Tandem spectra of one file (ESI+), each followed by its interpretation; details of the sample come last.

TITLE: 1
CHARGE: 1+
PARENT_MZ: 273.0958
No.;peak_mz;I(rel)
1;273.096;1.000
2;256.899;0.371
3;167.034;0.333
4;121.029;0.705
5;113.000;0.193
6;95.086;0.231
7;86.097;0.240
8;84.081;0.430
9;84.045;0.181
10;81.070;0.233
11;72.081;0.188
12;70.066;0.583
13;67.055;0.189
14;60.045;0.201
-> Low-mass fragments fit 95.086 C7H11+, 86.097 C5H12N+, 84.081 C5H10N+, 84.045 C4H6NO+, 81.070 C6H9+, 72.081 C4H10N+, 70.066 C4H8N+, 67.055 C5H7+, 60.045 C2H6NO+. Commonly read as 86.097 (leucine or isoleucine immonium), 84.081 (lysine or pipecolate immonium), 84.045 (glutamate or glutamine fragment), though other structures fit. Formula: undetermined. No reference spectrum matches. It comes off at 117 s.

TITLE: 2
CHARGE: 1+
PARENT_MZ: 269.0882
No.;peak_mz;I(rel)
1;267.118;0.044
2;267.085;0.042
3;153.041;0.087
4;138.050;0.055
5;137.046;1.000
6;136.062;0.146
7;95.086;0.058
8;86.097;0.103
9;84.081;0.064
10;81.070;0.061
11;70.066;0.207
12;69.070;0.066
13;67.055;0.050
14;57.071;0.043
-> Tentatively Inosine, O=c1nc[nH]c2c1ncn2C1OC(CO)C(O)C1O (C10H12N4O5, [M+H]+). Class: Purine nucleosides. Estimated probability 0.65. It comes off at 118 s.
Peak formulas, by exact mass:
57.071 = C4H9+
67.055 = C5H7+
69.070 = C5H9+
70.066 = C4H8N+
81.070 = C6H9+
84.081 = C5H10N+
95.086 = C7H11+
136.062 = C4H10NO4+
137.046 = C5H5N4O+
153.041 = C5H5N4O2+
Candidates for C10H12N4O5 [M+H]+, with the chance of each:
Inosine, O=c1nc[nH]c2c1ncn2C1OC(CO)C(O)C1O, p=65%
not listed, p=35%

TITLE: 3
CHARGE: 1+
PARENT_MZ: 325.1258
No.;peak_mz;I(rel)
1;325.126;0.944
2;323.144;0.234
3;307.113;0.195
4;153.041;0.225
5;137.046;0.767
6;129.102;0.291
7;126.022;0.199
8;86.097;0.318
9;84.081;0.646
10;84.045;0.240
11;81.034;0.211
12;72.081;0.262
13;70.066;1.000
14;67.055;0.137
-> Low-mass fragments fit 86.097 C5H12N+, 84.081 C5H10N+, 84.045 C4H6NO+, 81.034 C5H5O+, 72.081 C4H10N+, 70.066 C4H8N+, 67.055 C5H7+. Commonly read as 84.081 (lysine or pipecolate immonium), 84.045 (glutamate or glutamine fragment), 70.066 (proline immonium), though other structures fit. Formula: undetermined. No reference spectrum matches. It comes off at 119 s.

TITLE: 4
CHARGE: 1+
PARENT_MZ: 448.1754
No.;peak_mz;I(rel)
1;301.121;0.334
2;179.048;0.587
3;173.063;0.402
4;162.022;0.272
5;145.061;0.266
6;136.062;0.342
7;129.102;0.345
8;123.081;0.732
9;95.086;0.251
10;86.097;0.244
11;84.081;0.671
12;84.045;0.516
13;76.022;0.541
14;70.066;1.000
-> Best ion formula, uncertain: C18H30N3O8S+. Estimated probability 0.53. It comes off at 119 s.
Peak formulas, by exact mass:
70.066 = C4H8N+
76.022 = C2H6NS+
84.045 = C4H6NO+
84.081 = C5H10N+
86.097 = C5H12N+
95.086 = C7H11+
123.081 = C8H11O+
129.102 = C6H13N2O+
136.062 = C4H10NO4+
145.061 = C5H9N2O3+
173.063 = C8H13O2S+
179.048 = C5H11N2O3S+
301.121 = C16H17N2O4+

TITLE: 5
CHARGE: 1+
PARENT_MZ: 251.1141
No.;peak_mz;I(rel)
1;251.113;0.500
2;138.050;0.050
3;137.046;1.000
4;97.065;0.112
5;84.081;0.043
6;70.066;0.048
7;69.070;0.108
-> Formula candidates: C11H15N4O3+ (78% of fragment height). If right, neutral C11H14N4O3, [M+H]+. Under C11H15N4O3+: fragment formulas: 137.046 C5H5N4O+, 97.065 C6H9O+, 84.081 C5H10N+, 70.066 C4H8N+, 69.070 C5H9+. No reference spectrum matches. It comes off at 120 s.

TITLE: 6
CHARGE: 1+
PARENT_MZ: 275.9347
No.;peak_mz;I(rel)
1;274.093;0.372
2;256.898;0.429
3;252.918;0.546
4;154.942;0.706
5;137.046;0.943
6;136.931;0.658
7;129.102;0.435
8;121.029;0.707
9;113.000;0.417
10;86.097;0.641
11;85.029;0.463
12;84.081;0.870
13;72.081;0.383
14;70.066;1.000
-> Low-mass fragments fit 72.081 C4H10N+, 70.066 C4H8N+. Commonly read as 70.066 (proline immonium), though other structures fit. Formula: undetermined. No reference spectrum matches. It comes off at 120 s.

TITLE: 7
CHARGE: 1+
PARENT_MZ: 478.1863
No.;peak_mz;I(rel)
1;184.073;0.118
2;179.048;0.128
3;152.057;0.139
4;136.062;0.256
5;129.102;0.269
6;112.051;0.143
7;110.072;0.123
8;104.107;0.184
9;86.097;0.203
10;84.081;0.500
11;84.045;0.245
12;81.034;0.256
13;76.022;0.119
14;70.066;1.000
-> Low-mass fragments fit 112.051 C4H6N3O+, 110.072 C5H8N3+, 104.107 C5H14NO+, 86.097 C5H12N+, 84.081 C5H10N+, 84.045 C4H6NO+, 81.034 C5H5O+, 70.066 C4H8N+. Commonly read as 104.107 (choline), 84.081 (lysine or pipecolate immonium), 84.045 (glutamate or glutamine fragment), though other structures fit. Formula candidates: C28H24N5O3+ (92% of fragment height). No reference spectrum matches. It comes off at 120 s.

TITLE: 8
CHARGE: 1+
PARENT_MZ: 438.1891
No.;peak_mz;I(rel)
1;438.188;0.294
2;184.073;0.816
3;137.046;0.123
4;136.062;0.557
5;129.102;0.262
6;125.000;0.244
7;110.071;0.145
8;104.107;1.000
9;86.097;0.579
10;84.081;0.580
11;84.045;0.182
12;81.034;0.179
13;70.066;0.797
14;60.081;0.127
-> Low-mass fragments fit 110.071 C5H8N3+, 104.107 C5H14NO+, 86.097 C5H12N+, 84.081 C5H10N+, 84.045 C4H6NO+, 81.034 C5H5O+, 70.066 C4H8N+, 60.081 C3H10N+. Commonly read as 104.107 (choline), 84.081 (lysine or pipecolate immonium), 84.045 (glutamate or glutamine fragment), though other structures fit. Formula: undetermined. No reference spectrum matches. It comes off at 120 s.

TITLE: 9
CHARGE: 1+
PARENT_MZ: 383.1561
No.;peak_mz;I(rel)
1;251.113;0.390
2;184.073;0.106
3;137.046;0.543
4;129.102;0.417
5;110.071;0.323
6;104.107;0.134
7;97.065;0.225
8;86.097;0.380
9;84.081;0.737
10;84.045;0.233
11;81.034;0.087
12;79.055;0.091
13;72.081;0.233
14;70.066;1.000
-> Low-mass fragments fit 110.071 C5H8N3+, 104.107 C5H14NO+, 97.065 C6H9O+, 86.097 C5H12N+, 84.081 C5H10N+, 84.045 C4H6NO+, 81.034 C5H5O+, 79.055 C6H7+, 72.081 C4H10N+, 70.066 C4H8N+. Commonly read as 110.071 (histidine immonium), 84.081 (lysine or pipecolate immonium), 84.045 (glutamate or glutamine fragment), though other structures fit. Formula candidates: C16H23N4O7+ (100% of fragment height). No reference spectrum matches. It comes off at 121 s.

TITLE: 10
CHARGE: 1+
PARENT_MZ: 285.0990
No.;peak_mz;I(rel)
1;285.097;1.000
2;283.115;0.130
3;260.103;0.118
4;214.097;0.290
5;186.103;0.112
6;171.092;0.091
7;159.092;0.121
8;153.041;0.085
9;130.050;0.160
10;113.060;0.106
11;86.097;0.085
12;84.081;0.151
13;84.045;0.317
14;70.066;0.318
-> Low-mass fragments fit 171.092 C11H11N2+, 159.092 C10H11N2+, 130.050 C5H8NO3+, 86.097 C5H12N+, 84.081 C5H10N+, 84.045 C4H6NO+, 70.066 C4H8N+. Commonly read as 159.092 (tryptophan immonium), 86.097 (leucine or isoleucine immonium), 84.081 (lysine or pipecolate immonium), though other structures fit. Formula: undetermined. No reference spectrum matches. It comes off at 121 s.

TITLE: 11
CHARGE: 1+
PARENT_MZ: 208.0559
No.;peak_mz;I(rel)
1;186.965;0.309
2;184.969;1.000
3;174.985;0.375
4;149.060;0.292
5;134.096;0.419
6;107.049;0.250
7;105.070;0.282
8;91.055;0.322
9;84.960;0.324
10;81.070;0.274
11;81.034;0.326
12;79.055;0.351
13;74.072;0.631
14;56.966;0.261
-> Low-mass fragments fit 105.070 C8H9+, 91.055 C7H7+, 81.070 C6H9+, 81.034 C5H5O+, 79.055 C6H7+, 74.072 C2H8N3+. Commonly read as 91.055 (benzyl or tropylium), though other structures fit. Formula: undetermined. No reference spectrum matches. It comes off at 121 s.

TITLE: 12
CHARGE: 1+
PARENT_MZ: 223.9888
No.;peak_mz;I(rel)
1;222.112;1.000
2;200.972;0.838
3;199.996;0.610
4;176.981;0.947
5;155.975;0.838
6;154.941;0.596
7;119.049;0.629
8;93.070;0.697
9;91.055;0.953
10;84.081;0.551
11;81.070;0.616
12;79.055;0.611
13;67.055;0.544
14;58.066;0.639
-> Likely inorganic or metal-containing ion. This scan alone may not settle the call. Estimated probability 0.76. It comes off at 121 s.

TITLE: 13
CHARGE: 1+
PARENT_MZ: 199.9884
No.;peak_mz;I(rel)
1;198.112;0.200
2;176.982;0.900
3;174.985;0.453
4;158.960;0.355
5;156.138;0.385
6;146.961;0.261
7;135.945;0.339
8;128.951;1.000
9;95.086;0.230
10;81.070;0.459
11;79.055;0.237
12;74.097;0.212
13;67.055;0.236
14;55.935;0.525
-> Likely inorganic or metal-containing ion. This scan alone may not settle the call. Estimated probability 0.78. It comes off at 122 s.

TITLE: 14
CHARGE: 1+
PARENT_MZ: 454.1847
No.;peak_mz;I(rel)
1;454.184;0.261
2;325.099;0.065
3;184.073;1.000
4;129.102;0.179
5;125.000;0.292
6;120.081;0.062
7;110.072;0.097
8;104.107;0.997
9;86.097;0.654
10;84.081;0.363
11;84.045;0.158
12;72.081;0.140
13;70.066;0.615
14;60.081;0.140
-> Low-mass fragments fit 120.081 C8H10N+, 110.072 C5H8N3+, 104.107 C5H14NO+, 86.097 C5H12N+, 84.081 C5H10N+, 84.045 C4H6NO+, 72.081 C4H10N+, 70.066 C4H8N+, 60.081 C3H10N+. Commonly read as 104.107 (choline), 84.081 (lysine or pipecolate immonium), 84.045 (glutamate or glutamine fragment), though other structures fit. Formula: undetermined. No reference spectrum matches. It comes off at 123 s.

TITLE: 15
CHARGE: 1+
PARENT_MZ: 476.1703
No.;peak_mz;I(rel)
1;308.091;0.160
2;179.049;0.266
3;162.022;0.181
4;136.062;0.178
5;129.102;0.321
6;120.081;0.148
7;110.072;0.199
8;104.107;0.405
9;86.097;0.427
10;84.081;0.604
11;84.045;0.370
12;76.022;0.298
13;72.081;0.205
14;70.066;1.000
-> Low-mass fragments fit 120.081 C8H10N+, 110.072 C5H8N3+, 104.107 C5H14NO+, 86.097 C5H12N+, 84.081 C5H10N+, 84.045 C4H6NO+, 72.081 C4H10N+, 70.066 C4H8N+. Commonly read as 110.072 (histidine immonium), 104.107 (choline), 84.081 (lysine or pipecolate immonium), though other structures fit. Formula: undetermined. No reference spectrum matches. It comes off at 124 s.

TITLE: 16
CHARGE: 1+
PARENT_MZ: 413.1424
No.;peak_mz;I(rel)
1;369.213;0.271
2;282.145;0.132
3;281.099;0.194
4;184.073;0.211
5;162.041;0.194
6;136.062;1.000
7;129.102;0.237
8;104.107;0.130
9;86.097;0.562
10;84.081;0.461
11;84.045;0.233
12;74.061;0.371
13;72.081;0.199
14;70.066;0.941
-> Tentatively N6-Threonylcarbamoyladenosine, CC(O)C(NC(=O)Nc1ncnc2c1ncn2C1OC(CO)C(O)C1O)C(=O)O (C15H20N6O8, [M+H]+). Estimated probability 0.67. It comes off at 124 s.
Peak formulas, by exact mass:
70.066 = C4H8N+
72.081 = C4H10N+
74.061 = C3H8NO+
84.045 = C4H6NO+
84.081 = C5H10N+
86.097 = C5H12N+
104.107 = C5H14NO+
129.102 = C6H13N2O+
184.073 = C9H12O4+•
Candidates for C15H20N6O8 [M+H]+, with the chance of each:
N6-Threonylcarbamoyladenosine, CC(O)C(NC(=O)Nc1ncnc2c1ncn2C1OC(CO)C(O)C1O)C(=O)O, p=67%
not listed, p=33%

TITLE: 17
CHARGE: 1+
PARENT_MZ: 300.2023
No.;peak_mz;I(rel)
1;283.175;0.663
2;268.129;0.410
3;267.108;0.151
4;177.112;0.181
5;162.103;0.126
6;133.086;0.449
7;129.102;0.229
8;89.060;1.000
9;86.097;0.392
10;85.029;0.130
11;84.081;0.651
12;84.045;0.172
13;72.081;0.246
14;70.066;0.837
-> Best ion formula, uncertain: C12H30NO7+. This scan alone may not settle the call. Estimated probability 0.80. It comes off at 124 s.
Peak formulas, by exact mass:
85.029 = C4H5O2+
89.060 = C4H9O2+
133.086 = C6H13O3+
283.175 = C12H27O7+ (NH3 lost)

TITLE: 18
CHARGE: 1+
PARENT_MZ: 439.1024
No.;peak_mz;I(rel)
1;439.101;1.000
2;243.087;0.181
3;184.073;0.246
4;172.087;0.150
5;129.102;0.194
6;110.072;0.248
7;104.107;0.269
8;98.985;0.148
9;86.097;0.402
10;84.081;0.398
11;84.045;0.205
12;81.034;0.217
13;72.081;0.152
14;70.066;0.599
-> Best ion formula, uncertain: C17H20N4O8P+. Estimated probability 0.62. It comes off at 125 s.
Peak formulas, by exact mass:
70.066 = C4H8N+
72.081 = C4H10N+
81.034 = C5H5O+
84.045 = C4H6NO+
84.081 = C5H10N+
86.097 = C5H12N+
98.985 = H4O4P+
104.107 = C5H14NO+
110.072 = C5H8N3+
129.102 = C6H13N2O+
172.087 = C10H10N3+
439.101 = precursor
Candidates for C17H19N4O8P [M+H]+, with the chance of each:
Cc1cc2nc3c(O)nc(=O)nc-3n(CC(O)C(O)C3COP(=O)(O)O3)c2cc1C, p=48%
not listed, p=52%

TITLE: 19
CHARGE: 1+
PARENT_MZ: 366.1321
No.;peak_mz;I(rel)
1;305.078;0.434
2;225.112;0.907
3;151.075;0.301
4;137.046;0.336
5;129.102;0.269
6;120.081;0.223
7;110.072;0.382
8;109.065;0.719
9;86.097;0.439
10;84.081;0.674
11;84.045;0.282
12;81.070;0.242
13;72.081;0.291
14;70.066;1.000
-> Low-mass fragments fit 120.081 C8H10N+, 109.065 C7H9O+, 86.097 C5H12N+, 84.081 C5H10N+, 84.045 C4H6NO+, 81.070 C6H9+, 72.081 C4H10N+, 70.066 C4H8N+. Commonly read as 120.081 (phenylalanine immonium), 84.081 (lysine or pipecolate immonium), 84.045 (glutamate or glutamine fragment), though other structures fit. Formula: undetermined. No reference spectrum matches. It comes off at 126 s.

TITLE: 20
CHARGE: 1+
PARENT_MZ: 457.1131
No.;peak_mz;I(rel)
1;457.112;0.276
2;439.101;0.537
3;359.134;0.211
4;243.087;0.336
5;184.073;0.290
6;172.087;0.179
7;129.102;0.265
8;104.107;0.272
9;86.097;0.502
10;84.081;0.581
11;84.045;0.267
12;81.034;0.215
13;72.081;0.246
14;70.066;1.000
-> Tentatively flavin mononucleotide, Cc1cc2nc3c(O)nc(=O)nc-3n(CC(O)C(O)C(O)COP(=O)(O)O)c2cc1C (C17H21N4O9P, [M+H]+). Class: Pteridines and derivatives. Estimated probability 0.63. It comes off at 126 s.
Peak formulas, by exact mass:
70.066 = C4H8N+
72.081 = C4H10N+
81.034 = C5H5O+
84.045 = C4H6NO+
84.081 = C5H10N+
86.097 = C5H12N+
104.107 = C5H14NO+
129.102 = C6H13N2O+
172.087 = C10H10N3+
184.073 = C5H15NO4P+
359.134 = C17H19N4O5+ (H3PO4 lost)
439.101 = C17H20N4O8P+ (H2O lost)
457.112 = precursor
Candidates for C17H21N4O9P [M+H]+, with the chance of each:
flavin mononucleotide, Cc1cc2nc3c(O)nc(=O)nc-3n(CC(O)C(O)C(O)COP(=O)(O)O)c2cc1C, p=63%
not listed, p=37%

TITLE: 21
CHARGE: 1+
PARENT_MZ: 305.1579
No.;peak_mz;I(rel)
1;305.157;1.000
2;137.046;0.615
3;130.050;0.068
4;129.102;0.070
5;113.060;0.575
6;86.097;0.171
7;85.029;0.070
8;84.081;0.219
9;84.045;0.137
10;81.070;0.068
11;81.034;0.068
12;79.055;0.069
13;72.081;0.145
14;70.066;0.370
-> Low-mass fragments fit 130.050 C5H8NO3+, 86.097 C5H12N+, 85.029 C4H5O2+, 84.081 C5H10N+, 84.045 C4H6NO+, 81.070 C6H9+, 81.034 C5H5O+, 79.055 C6H7+, 72.081 C4H10N+, 70.066 C4H8N+. Commonly read as 84.081 (lysine or pipecolate immonium), 84.045 (glutamate or glutamine fragment), 70.066 (proline immonium), though other structures fit. Formula: undetermined. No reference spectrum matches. It comes off at 126 s.

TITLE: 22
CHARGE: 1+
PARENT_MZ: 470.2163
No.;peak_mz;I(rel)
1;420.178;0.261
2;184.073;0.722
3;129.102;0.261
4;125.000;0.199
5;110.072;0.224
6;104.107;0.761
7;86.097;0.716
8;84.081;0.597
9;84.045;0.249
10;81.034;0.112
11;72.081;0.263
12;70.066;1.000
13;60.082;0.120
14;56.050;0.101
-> Best ion formula, uncertain: C19H37NO10P+. This scan alone may not settle the call. Estimated probability 0.67. It comes off at 127 s.
Peak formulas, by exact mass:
56.050 = C3H6N+
60.082 = C3H10N+
70.066 = C4H8N+
72.081 = C4H10N+
81.034 = C5H5O+
84.045 = C4H6NO+
84.081 = C5H10N+
86.097 = C5H12N+
104.107 = C5H14NO+
125.000 = C2H6O4P+
184.073 = C5H15NO4P+
420.178 = C18H31NO8P+ (CH6O2 lost)

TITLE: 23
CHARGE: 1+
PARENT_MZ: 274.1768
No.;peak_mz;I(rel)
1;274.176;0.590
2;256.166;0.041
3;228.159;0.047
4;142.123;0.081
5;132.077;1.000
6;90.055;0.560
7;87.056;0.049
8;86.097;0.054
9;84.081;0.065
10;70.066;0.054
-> Formula candidates: C12H24N3O4+ (97% of fragment height). If right, neutral C12H23N3O4, [M+H]+. Under C12H24N3O4+: main product ions: 256.166 C12H22N3O3+, 142.123 C8H16NO+, 132.077 C4H10N3O2+, 90.055 C3H8NO2+, 87.056 C3H7N2O+, 86.097 C5H12N+, 84.081 C5H10N+, 70.066 C4H8N+. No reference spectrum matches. It comes off at 128 s.

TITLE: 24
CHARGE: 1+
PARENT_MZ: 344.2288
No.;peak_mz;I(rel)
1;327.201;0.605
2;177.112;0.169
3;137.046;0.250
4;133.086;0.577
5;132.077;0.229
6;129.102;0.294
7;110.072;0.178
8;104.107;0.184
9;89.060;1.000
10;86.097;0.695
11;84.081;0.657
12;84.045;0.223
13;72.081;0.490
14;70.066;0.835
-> Best ion formula, uncertain: C14H34NO8+. Class: Organooxygen compounds. This scan alone may not settle the call. Estimated probability 0.90. It comes off at 128 s.
Peak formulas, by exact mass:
89.060 = C4H9O2+
133.086 = C6H13O3+
137.046 = C4H9O5+
177.112 = C8H17O4+
327.201 = C14H31O8+ (NH3 lost)

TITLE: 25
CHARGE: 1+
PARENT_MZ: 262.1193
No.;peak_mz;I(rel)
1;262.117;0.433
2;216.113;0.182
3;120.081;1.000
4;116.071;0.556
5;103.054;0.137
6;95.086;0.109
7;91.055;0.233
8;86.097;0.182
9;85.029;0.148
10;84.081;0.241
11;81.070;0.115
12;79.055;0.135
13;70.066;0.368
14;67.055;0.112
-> Low-mass fragments fit 120.081 C8H10N+, 116.071 C5H10NO2+, 103.054 C8H7+, 95.086 C7H11+, 91.055 C7H7+, 86.097 C5H12N+, 85.029 C4H5O2+, 84.081 C5H10N+, 81.070 C6H9+, 79.055 C6H7+, 70.066 C4H8N+, 67.055 C5H7+. Commonly read as 120.081 (phenylalanine immonium), 91.055 (benzyl or tropylium), 86.097 (leucine or isoleucine immonium), though other structures fit. Formula candidates: C13H16N3O3+ (100% of fragment height). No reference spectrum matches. It comes off at 129 s.

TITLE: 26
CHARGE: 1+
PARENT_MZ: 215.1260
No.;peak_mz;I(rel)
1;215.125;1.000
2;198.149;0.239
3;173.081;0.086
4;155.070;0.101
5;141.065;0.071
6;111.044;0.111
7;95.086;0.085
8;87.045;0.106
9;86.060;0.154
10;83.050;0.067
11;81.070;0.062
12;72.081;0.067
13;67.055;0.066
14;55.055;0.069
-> Losses from the precursor: C3H6 to 173.081. Low-mass fragments fit 141.065 C6H9N2O2+, 72.081 C4H10N+. Formula: undetermined. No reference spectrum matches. It comes off at 129 s.

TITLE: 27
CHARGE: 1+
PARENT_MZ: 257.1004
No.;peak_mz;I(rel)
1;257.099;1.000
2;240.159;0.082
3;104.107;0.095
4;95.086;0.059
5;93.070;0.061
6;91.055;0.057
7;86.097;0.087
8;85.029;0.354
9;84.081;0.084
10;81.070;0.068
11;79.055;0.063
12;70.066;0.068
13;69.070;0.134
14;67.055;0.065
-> Low-mass fragments fit 104.107 C5H14NO+, 95.086 C7H11+, 93.070 C7H9+, 91.055 C7H7+, 86.097 C5H12N+, 85.029 C4H5O2+, 84.081 C5H10N+, 81.070 C6H9+, 79.055 C6H7+, 70.066 C4H8N+, 69.070 C5H9+, 67.055 C5H7+. Commonly read as 104.107 (choline), 91.055 (benzyl or tropylium), 86.097 (leucine or isoleucine immonium), though other structures fit. Formula: undetermined. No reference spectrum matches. It comes off at 129 s.

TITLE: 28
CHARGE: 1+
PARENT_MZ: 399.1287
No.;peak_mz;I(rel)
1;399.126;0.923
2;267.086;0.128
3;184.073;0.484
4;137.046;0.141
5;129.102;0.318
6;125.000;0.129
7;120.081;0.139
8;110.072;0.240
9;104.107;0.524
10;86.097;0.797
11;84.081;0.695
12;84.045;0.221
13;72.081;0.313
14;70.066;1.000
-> Low-mass fragments fit 120.081 C8H10N+, 110.072 C5H8N3+, 104.107 C5H14NO+, 86.097 C5H12N+, 84.081 C5H10N+, 84.045 C4H6NO+, 72.081 C4H10N+, 70.066 C4H8N+. Commonly read as 110.072 (histidine immonium), 104.107 (choline), 84.081 (lysine or pipecolate immonium), though other structures fit. Formula candidates: C19H19N4O6+ (96% of fragment height). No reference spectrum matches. It comes off at 129 s.

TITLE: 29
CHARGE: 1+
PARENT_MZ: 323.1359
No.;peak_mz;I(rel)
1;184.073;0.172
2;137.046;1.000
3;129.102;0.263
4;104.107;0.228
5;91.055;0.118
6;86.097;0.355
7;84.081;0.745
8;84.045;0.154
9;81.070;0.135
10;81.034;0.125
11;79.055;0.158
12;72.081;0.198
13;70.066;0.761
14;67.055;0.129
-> Low-mass fragments fit 104.107 C5H14NO+, 91.055 C7H7+, 86.097 C5H12N+, 84.081 C5H10N+, 84.045 C4H6NO+, 81.070 C6H9+, 81.034 C5H5O+, 79.055 C6H7+, 72.081 C4H10N+, 70.066 C4H8N+, 67.055 C5H7+. Commonly read as 104.107 (choline), 84.081 (lysine or pipecolate immonium), 84.045 (glutamate or glutamine fragment), though other structures fit. Formula: undetermined. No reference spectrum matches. It comes off at 129 s.

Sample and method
Sample origin: Mus musculus
MS platform: Q Exactive
Material: heart slices
Method: C8 column, positive mode, Q Exactive
Latitude and longitude as deposited: 35.19 N, 97.44 W
Extract: methanol-water (1:1)
Data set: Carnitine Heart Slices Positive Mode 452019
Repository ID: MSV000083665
